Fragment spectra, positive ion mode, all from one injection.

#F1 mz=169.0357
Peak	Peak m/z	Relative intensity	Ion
1	169.035	999	precursor
2	141.041	292	C4H5N4O2+ (CO lost)
3	112.896	248
4	126.030	143	C4H4N3O2+ (HNCO lost)
5	152.009	73
6	96.922	71
7	98.035	35	C3H4N3O+ (C2HNO2 lost)
8	125.107	32
9	84.960	31
10	154.942	21
11	151.088	17
12	144.999	17
13	128.019	16
14	144.040	15
15	142.045	15
16	146.994	14
17	147.945	12
18	130.983	12
19	89.072	12
20	137.073	11
21	88.954	10
22	124.088	10
23	123.093	9
24	136.933	9
25	99.020	9
26	127.035	8
27	97.085	8
28	126.112	8
Result: [M+H]+ of C5H4N4O3; best candidate, uncertain: Uric acid, O=c1[nH]c(=O)c2[nH]c(O)nc2[nH]1. A better scan would help confirm this. Elutes at 0.4 min.
Ranked candidates for C5H4N4O3 [M+H]+: Uric acid, O=c1[nH]c(=O)c2[nH]c(O)nc2[nH]1, p=58% | not listed, p=42%

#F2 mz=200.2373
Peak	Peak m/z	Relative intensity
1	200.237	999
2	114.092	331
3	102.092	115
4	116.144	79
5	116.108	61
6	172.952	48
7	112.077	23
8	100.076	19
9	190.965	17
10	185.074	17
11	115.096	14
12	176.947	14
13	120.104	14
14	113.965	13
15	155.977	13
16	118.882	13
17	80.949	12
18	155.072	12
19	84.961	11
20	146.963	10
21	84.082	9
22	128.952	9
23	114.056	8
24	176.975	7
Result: Ion formula probably C13H30N+. Elutes at 0.4 min.

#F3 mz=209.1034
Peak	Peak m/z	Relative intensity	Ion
1	192.077	999	C9H10N3O2+ (NH3 lost)
2	172.952	220
3	193.100	219
4	149.071	219	C8H9N2O+ (CH4N2O lost)
5	175.050	174
6	193.082	138
7	175.089	123
8	190.963	101
9	103.077	101	C5H11O2+
10	209.106	86
11	89.060	75
12	154.942	53
13	147.057	29
14	191.085	23
15	84.961	23
Result: Ion formula C9H13N4O2+; adduct and structure open. A better scan would help confirm this. Elutes at 0.4 min.
Ranked candidates: [3-(carbamoylamino)-4-methylphenyl]urea, Cc1ccc(NC(N)=O)cc1NC(N)=O as [M+H]+, p=17% | [3-(carbamoylamino)-2-methylphenyl]urea, Cc1c(NC(N)=O)cccc1NC(N)=O as [M+H]+, p=5% | (3-isocyanato-4-methylphenyl)urea, Cc1ccc(NC(N)=O)cc1N=C=O as [M+NH4]+, p=5% | not listed, p=73%

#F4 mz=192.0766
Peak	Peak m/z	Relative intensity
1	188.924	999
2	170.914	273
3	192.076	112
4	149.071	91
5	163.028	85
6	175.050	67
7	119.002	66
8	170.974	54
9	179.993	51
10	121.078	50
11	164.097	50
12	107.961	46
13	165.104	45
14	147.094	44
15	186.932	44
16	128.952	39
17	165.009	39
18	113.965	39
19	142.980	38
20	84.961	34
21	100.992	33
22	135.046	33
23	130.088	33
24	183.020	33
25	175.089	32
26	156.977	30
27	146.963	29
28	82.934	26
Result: Ion formula C9H10N3O2+; adduct and structure open. A better scan would help confirm this. Much of the strong signal is not assigned to this ion. Elutes at 0.4 min.

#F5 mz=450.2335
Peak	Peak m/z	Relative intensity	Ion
1	155.072	999
2	433.206	874	C20H33O10+ (NH3 lost)
3	434.210	215
4	173.081	213	C8H13O4+
5	217.107	202	C10H17O5+
6	389.181	129	C18H29O9+ (C2H7NO lost)
7	111.044	103	C6H7O2+
8	156.076	91
9	435.217	31
10	127.076	29
11	83.050	24
Result: Likely 1,4,7,14,17,20-hexaoxacyclohexacosane-8,13,21,26-tetrone, O=C1CCCCC(=O)OCCOCCOC(=O)CCCCC(=O)OCCOCCO1 (C20H32O10, [M+NH4]+). Elutes at 0.4 min.
Ranked candidates for C20H32O10 [M+NH4]+: 1,4,7,14,17,20-hexaoxacyclohexacosane-8,13,21,26-tetrone, O=C1CCCCC(=O)OCCOCCOC(=O)CCCCC(=O)OCCOCCO1, p=74% | not listed, p=26%

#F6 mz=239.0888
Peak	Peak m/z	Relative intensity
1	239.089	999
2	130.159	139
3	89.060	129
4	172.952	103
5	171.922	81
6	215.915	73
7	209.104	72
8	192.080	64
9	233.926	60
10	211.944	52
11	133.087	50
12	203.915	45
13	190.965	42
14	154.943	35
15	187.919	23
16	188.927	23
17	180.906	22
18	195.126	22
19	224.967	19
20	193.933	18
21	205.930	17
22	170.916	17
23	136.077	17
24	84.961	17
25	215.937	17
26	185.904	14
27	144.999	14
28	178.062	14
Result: Ion formula C10H16NaO5+; adduct and structure open. Another ion of the same compound would help confirm this. Elutes at 0.4 min.

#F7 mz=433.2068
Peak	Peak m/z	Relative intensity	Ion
1	155.070	999
2	433.206	285	precursor
3	173.081	217	C8H13O4+
4	217.107	153	C10H17O5+
5	111.044	150	C6H7O2+
6	156.073	102
7	83.050	79	C5H7O+
8	389.180	75	C18H29O9+ (C2H4O lost)
9	127.075	47	C7H11O2+
10	129.055	45	C6H9O3+
11	113.060	28
12	199.096	22
13	101.060	22
14	218.110	21
15	174.084	21
Result: [M+H]+ of C20H32O10; best candidate, uncertain: 1,4,7,14,17,20-hexaoxacyclohexacosane-8,13,21,26-tetrone, O=C1CCCCC(=O)OCCOCCOC(=O)CCCCC(=O)OCCOCCO1. Elutes at 0.4 min.
Ranked candidates for C20H32O10 [M+H]+: 1,4,7,14,17,20-hexaoxacyclohexacosane-8,13,21,26-tetrone, O=C1CCCCC(=O)OCCOCCOC(=O)CCCCC(=O)OCCOCCO1, p=67% | not listed, p=33%

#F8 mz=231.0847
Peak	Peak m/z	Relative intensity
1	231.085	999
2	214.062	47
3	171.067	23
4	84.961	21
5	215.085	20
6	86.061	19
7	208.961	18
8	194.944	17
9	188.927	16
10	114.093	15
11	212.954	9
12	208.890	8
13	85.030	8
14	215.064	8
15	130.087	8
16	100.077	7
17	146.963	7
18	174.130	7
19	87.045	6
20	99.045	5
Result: Ion formula probably C9H12N4NaO2+. Another ion of the same compound would help confirm this. Elutes at 0.4 min.

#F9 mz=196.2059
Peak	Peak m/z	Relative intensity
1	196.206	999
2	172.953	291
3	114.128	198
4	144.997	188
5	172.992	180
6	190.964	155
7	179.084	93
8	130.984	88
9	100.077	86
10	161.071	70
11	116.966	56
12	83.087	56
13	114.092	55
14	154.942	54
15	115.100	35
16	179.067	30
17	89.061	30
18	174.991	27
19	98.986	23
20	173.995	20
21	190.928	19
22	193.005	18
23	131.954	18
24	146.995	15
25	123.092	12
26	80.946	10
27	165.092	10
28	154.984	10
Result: Ion formula probably C13H26N+. A better scan would help confirm this. Elutes at 0.4 min.

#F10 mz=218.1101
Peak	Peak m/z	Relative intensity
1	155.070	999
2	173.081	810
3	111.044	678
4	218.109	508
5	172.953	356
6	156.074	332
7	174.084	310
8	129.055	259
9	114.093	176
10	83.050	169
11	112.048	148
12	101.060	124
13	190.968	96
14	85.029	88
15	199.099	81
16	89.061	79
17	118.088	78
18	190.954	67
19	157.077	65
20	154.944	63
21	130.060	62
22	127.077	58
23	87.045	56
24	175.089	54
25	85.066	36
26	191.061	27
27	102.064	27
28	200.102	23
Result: [M+H]+ of C10H16O5; best candidate, uncertain: Lactone G (AA-DEG), O=C1CCCCC(=O)OCCOCCO1. The selected precursor is its M+1 isotope peak. Elutes at 0.4 min.

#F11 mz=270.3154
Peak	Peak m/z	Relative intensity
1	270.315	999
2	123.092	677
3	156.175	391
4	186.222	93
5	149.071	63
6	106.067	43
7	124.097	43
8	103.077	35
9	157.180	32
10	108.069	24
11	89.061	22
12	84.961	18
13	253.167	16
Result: Ion formula C18H40N+; adduct and structure open. A better scan would help confirm this. Elutes at 0.5 min.

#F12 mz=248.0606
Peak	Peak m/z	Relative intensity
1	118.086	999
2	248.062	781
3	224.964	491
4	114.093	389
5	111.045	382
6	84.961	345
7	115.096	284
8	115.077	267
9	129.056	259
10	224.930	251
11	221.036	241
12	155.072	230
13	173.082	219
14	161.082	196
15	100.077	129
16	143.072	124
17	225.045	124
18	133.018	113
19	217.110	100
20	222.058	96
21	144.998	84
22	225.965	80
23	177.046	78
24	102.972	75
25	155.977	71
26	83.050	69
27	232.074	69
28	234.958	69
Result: Small ions: 118.086 C5H12NO2+. Elutes at 0.5 min.

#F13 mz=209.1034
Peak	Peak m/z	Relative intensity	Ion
1	192.077	999	C9H10N3O2+ (NH3 lost)
2	193.097	461
3	175.086	304
4	149.071	257	C8H9N2O+ (CH4N2O lost)
5	175.050	172
6	193.080	112
7	209.104	88	precursor
8	160.063	28
9	147.055	27
10	194.100	23
11	103.076	22
12	147.092	22
13	150.074	21
14	176.054	20
Result: C9H13N4O2+; most likely C9H12N4O2 as [M+H]+. No structure assigned. Elutes at 0.5 min.
Ranked candidates for C9H12N4O2 [M+H]+: [3-(carbamoylamino)-4-methylphenyl]urea, Cc1ccc(NC(N)=O)cc1NC(N)=O, p=41% | [3-(carbamoylamino)-2-methylphenyl]urea, Cc1c(NC(N)=O)cccc1NC(N)=O, p=3% | not listed, p=56%

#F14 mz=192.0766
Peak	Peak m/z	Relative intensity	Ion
1	188.924	999
2	149.071	825	C8H9N2O+ (HNCO lost)
3	192.077	534	precursor
4	175.050	497	C9H7N2O2+ (NH3 lost)
5	175.086	402
6	135.046	371	C8H7O2+ (CH3N3 lost)
7	170.914	246
8	170.973	246
9	134.047	163
10	106.065	160	C7H8N+ (C2H2N2O2 lost)
11	121.078	132	C7H9N2+ (C2HNO2 lost)
12	107.960	123
13	147.055	121	C8H7N2O+ (CH3NO lost)
14	142.980	120
15	107.073	116
16	87.045	103	C4H7O2+
17	170.999	97
18	177.068	80
19	143.004	78
20	141.972	78
21	113.965	73
22	149.109	73
23	104.051	70	C7H6N+ (C2H4N2O2 lost)
24	186.933	67
25	176.056	60
26	84.961	59
27	146.962	37
28	88.041	35
Result: C9H10N3O2+; most likely C9H9N3O2 as [M+H]+. No structure assigned. Elutes at 0.5 min.

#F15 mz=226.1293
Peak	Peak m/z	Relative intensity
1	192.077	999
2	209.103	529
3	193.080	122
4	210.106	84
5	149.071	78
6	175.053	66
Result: Ion formula probably C9H16N5O2+. Much of the strong signal is not assigned to this ion. Elutes at 0.5 min.

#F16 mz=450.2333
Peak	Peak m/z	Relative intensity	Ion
1	155.070	999
2	433.207	790	C20H33O10+ (NH3 lost)
3	434.210	268
4	173.081	238	C8H13O4+
5	217.107	195	C10H17O5+
6	389.181	119	C18H29O9+ (C2H7NO lost)
7	111.045	105	C6H7O2+
8	156.074	83
9	129.056	54	C6H9O3+
10	83.050	41	C5H7O+
11	199.099	24
12	345.158	23
13	390.191	23
14	218.113	21
Result: Likely 1,4,7,14,17,20-hexaoxacyclohexacosane-8,13,21,26-tetrone, O=C1CCCCC(=O)OCCOCCOC(=O)CCCCC(=O)OCCOCCO1 (C20H32O10, [M+NH4]+). Class: Carboxylic acids and derivatives. Elutes at 0.5 min.
Ranked candidates for C20H32O10 [M+NH4]+: 1,4,7,14,17,20-hexaoxacyclohexacosane-8,13,21,26-tetrone, O=C1CCCCC(=O)OCCOCCOC(=O)CCCCC(=O)OCCOCCO1, p=74% | not listed, p=26%

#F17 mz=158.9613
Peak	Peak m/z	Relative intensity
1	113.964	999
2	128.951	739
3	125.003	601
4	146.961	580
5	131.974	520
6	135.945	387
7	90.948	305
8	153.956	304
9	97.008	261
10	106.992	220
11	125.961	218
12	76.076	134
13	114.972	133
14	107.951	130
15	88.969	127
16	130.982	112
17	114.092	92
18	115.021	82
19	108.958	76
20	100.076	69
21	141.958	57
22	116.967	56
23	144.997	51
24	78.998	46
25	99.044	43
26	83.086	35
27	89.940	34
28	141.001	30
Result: Reads as inorganic or metal-containing ion. Elutes at 0.5 min.

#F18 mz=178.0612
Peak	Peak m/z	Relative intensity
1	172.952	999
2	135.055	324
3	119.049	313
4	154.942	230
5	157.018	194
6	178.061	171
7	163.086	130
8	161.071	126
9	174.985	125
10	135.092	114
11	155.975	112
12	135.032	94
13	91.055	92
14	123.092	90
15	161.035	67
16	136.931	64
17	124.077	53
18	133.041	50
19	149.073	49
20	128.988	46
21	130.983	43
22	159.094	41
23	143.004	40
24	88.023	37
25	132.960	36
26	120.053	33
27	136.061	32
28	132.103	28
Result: Ion formula C8H8N3O2+; adduct and structure open. Much of the strong signal is not assigned to this ion. Elutes at 0.5 min.

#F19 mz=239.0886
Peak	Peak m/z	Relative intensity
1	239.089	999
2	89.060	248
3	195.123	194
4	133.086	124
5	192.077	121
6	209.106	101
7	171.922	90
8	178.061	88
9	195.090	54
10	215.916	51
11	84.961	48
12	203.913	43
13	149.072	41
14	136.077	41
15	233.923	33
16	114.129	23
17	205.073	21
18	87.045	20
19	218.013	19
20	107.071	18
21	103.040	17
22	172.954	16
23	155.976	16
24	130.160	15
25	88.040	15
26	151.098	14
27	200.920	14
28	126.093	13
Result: Ion formula C10H16NaO5+; adduct and structure open. Another ion of the same compound would help confirm this. Elutes at 0.5 min.

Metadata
Sample origin: Homo sapiens
MS platform: Q Exactive
Study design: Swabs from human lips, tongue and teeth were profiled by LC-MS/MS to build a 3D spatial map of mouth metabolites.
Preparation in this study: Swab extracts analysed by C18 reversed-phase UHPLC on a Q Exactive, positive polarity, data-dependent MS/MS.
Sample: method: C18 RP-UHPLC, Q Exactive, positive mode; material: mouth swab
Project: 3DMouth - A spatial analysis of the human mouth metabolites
Tags: Human, Swab, Mouth, Teeth
Accession: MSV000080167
